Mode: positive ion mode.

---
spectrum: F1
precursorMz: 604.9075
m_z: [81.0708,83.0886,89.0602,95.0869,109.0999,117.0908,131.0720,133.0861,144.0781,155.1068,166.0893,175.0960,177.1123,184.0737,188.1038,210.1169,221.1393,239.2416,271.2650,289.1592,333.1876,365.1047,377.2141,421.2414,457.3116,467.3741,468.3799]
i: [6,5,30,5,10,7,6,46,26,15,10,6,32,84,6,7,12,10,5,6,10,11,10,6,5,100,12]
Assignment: Low-mass fragments fit 155.1068 C9H15O2+, 133.0861 C6H13O3+, 89.0602 C4H9O2+. Possible markers: 133.0861 (polyethylene glycol unit), 89.0602 (polyethylene glycol unit). It comes off at 8.0 min.

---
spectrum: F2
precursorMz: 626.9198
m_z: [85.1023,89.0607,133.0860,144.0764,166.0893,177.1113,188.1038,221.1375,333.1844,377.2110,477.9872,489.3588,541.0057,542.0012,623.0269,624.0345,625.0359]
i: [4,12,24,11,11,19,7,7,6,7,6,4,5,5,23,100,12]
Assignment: Low-mass fragments fit 144.0764 C5H10N3O2+, 133.0860 C6H13O3+. Possible markers: 133.0860 (polyethylene glycol unit). It comes off at 8.0 min.

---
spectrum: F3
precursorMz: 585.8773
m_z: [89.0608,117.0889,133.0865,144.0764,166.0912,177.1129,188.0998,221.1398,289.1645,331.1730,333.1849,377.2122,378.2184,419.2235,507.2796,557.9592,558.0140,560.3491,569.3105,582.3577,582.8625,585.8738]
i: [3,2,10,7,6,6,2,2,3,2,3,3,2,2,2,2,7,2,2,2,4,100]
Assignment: Low-mass fragments fit 144.0764 C5H10N3O2+, 133.0865 C6H13O3+. Possible markers: 133.0865 (polyethylene glycol unit). It comes off at 8.0 min.

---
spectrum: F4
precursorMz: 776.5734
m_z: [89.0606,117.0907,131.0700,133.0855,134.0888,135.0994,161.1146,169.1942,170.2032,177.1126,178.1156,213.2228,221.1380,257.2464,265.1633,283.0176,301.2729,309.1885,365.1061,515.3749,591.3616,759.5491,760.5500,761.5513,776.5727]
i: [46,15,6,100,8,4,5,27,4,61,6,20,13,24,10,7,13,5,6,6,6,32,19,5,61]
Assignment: [M+NH4]+ of C38H78O14; a weak lead is CCCCCCCCCCCCOCCOCCOCCOCCOCCOCCOCCOCCOCCOCCOCCOCCOCCO or something close to it. Likely class: Organooxygen compounds. It comes off at 7.8 min.
Ranked candidates for C38H78O14 [M+NH4]+: CCCCCCCCCCCCOCCOCCOCCOCCOCCOCCOCCOCCOCCOCCOCCOCCOCCO, p=0.37 | something else, p=0.63
Assigned peaks: 776.5727 C38H82NO14+ (precursor) | 759.5491 C38H79O14+ (loss of NH3) | 301.2729 C18H37O3+ | 257.2464 C16H33O2+ | 221.1380 C10H21O5+ | 177.1126 C8H17O4+ | 169.1942 C12H25+ | 133.0855 C6H13O3+ | 131.0700 C6H11O3+ | 117.0907 C6H13O2+ | 89.0606 C4H9O2+

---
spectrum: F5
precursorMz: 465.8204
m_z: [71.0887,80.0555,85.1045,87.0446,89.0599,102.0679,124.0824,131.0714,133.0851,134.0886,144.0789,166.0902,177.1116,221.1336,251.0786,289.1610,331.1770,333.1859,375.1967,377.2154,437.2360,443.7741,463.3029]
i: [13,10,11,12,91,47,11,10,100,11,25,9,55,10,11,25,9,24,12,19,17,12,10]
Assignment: Low-mass fragments fit 89.0599 C4H9O2+, 87.0446 C4H7O2+. Possible markers: 89.0599 (polyethylene glycol unit). It comes off at 7.7 min.

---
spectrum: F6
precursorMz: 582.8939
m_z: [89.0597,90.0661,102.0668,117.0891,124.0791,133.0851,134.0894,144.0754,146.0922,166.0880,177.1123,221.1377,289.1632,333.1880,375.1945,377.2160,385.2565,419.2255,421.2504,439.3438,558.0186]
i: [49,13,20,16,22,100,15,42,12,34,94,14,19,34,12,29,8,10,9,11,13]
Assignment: Low-mass fragments fit 146.0922 C5H12N3O2+, 89.0597 C4H9O2+. Possible markers: 89.0597 (polyethylene glycol unit). It comes off at 8.0 min.

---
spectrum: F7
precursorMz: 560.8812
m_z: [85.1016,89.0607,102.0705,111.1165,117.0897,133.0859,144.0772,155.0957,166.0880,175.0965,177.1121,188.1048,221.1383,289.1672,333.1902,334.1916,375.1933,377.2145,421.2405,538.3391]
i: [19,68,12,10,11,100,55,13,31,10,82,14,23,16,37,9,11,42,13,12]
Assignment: Low-mass fragments fit 133.0859 C6H13O3+, 111.1165 C8H15+, 85.1016 C6H13+. Possible markers: 133.0859 (polyethylene glycol unit). It comes off at 8.0 min.

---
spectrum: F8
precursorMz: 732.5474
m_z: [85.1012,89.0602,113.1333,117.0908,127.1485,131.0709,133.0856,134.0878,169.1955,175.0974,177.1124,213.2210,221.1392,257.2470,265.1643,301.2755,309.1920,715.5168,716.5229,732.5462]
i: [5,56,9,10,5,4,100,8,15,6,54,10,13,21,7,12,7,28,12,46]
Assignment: [M+NH4]+ of C36H74O13; a weak lead is CCCCCCCCCCCCOCCOCCOCCOCCOCCOCCOCCOCCOCCOCCOCCOCCO or something close to it. Likely class: Organooxygen compounds. It comes off at 7.8 min.
Ranked candidates for C36H74O13 [M+NH4]+: CCCCCCCCCCCCOCCOCCOCCOCCOCCOCCOCCOCCOCCOCCOCCOCCO, p=0.42 | something else, p=0.58
Assigned peaks: 732.5462 C36H78NO13+ (precursor) | 309.1920 C14H29O7+ | 301.2755 C21H35N+• | 265.1643 C12H25O6+ | 257.2470 C16H33O2+ | 221.1392 C10H21O5+ | 213.2210 C14H29O+ | 177.1124 C8H17O4+ | 175.0974 C8H15O4+ | 169.1955 C12H25+ | 133.0856 C6H13O3+ | 131.0709 C6H11O3+ | 127.1485 C9H19+ | 117.0908 C6H13O2+ | 113.1333 C8H17+ | 89.0602 C4H9O2+ | 85.1012 C6H13+

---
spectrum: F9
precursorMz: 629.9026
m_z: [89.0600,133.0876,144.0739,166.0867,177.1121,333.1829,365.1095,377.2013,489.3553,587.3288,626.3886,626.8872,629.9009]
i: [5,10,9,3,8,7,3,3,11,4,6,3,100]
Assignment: Low-mass fragments fit 166.0867 C9H12NO2+, 89.0600 C4H9O2+. Possible markers: 89.0600 (polyethylene glycol unit). It comes off at 8.0 min.

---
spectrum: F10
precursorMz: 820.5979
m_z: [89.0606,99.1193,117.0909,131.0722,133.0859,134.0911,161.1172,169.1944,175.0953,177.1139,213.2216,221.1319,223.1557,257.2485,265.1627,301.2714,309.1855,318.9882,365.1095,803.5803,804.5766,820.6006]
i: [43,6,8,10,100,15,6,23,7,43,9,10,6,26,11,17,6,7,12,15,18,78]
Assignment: C40H86NO15+; most likely C40H82O15 as [M+NH4]+. No structure assigned. Likely class: Organooxygen compounds. It comes off at 7.8 min.
Ranked candidates for C40H82O15 [M+NH4]+: CCCCCCCCCCCCOCCOCCOCCOCCOCCOCCOCCOCCOCCOCCOCCOCCOCCOCCO, p=0.44 | something else, p=0.56
Assigned peaks: 820.6006 C40H86NO15+ (precursor) | 365.1095 C14H21O11+ | 309.1855 C21H25O2+ | 257.2485 C16H33O2+ | 221.1319 C17H17+ | 213.2216 C14H29O+ | 169.1944 C12H25+ | 161.1172 C8H17O3+ | 133.0859 C6H13O3+ | 117.0909 C6H13O2+ | 89.0606 C4H9O2+

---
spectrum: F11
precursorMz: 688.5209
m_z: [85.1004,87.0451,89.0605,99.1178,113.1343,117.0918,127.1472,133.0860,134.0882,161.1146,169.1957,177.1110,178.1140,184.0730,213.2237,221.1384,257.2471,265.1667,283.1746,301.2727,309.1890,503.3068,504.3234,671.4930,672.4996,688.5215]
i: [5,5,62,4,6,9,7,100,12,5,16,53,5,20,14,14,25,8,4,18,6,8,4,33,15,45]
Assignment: C34H74NO12+; most likely C34H70O12 as [M+NH4]+. No structure assigned. Likely class: Organooxygen compounds. It comes off at 7.8 min.
Ranked candidates for C34H70O12 [M+NH4]+: CCCCCCCCCCCCOCCOCCOCCOCCOCCOCCOCCOCCOCCOCCOCCO, p=0.48 | something else, p=0.52
Assigned peaks: 688.5215 C34H74NO12+ (precursor) | 671.4930 C34H71O12+ (loss of NH3) | 503.3068 C22H47O12+ | 301.2727 C18H37O3+ | 283.1746 C12H27O7+ | 257.2471 C16H33O2+ | 221.1384 C10H21O5+ | 184.0730 C9H12O4+• | 169.1957 C12H25+ | 133.0860 C6H13O3+ | 127.1472 C9H19+ | 117.0918 C6H13O2+ | 99.1178 C7H15+ | 89.0605 C4H9O2+ | 87.0451 C4H7O2+ | 85.1004 C6H13+

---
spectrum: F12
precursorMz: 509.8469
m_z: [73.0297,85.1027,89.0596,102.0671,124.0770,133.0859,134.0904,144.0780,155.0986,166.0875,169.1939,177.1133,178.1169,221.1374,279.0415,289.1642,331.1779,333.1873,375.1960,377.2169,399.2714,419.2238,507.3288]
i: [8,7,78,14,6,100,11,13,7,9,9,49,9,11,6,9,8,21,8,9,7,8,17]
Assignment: Low-mass fragments fit 133.0859 C6H13O3+, 89.0596 C4H9O2+. Possible markers: 133.0859 (polyethylene glycol unit), 89.0596 (polyethylene glycol unit). It comes off at 7.7 min.

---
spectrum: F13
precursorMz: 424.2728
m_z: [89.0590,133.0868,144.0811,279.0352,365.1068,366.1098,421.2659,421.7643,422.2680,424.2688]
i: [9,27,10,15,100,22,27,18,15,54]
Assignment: Low-mass fragments fit 144.0811 C10H10N+, 89.0590 C4H9O2+. It comes off at 7.8 min.

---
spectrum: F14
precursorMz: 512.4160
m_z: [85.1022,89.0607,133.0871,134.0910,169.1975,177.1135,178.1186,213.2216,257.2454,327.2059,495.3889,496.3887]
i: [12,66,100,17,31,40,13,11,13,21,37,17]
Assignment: Composition C26H58NO8+; not identified further. A better scan would help confirm this. It comes off at 7.8 min.

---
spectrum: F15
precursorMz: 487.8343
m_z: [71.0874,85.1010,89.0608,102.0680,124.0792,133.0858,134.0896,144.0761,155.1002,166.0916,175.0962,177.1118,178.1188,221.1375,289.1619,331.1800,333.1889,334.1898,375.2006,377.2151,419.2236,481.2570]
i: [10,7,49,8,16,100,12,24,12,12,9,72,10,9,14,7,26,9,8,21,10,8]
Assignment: Low-mass fragments fit 144.0761 C5H10N3O2+, 133.0858 C6H13O3+, 85.1010 C6H13+. Possible markers: 133.0858 (polyethylene glycol unit). It comes off at 7.7 min.

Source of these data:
Source given for the study: food metagenome
Mass spectrometer: maXis
Method: dilution 1x
Material: goat milk
Project: GFOP - subsets - Qemistree
